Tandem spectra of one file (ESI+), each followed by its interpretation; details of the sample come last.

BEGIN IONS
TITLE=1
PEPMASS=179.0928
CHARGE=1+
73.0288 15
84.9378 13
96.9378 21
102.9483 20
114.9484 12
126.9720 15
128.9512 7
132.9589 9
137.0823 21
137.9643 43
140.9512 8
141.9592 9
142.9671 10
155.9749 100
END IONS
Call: Likely inorganic or metal-containing ion. Retention 0.6 min.

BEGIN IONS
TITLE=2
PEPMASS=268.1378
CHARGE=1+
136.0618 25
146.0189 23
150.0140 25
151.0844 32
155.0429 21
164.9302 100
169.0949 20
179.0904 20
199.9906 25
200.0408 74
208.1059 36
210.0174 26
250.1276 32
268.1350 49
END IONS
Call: Tentative composition C9H19N5NaO3+. Another ion of the same compound would help confirm this. Retention 0.6 min.

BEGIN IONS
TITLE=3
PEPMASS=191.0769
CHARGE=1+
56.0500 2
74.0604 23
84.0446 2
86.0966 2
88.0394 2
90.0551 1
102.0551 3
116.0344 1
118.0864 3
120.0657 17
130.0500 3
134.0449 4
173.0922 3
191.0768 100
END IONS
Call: Small ions: 120.0657 C4H10NO3+, 88.0394 C3H6NO2+. No formula scored well. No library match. Retention 0.6 min.

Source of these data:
Source: Bacteroides thetaiotaomicron
Mass spectrometer: Q Exactive
Preparation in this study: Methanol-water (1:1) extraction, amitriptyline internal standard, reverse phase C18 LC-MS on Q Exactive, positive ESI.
Sample metadata: strain: VPI-5482; dose: 100 uL; medium: diluted BHI; treatment: reference chemical mix; time: 6 h; method: C18 reverse phase, positive ESI, Q Exactive; extract: methanol-water (1:1); material: culture supernatant; setting: anaerobic
Dataset: Bacteroides thetaiotaomicron
MassIVE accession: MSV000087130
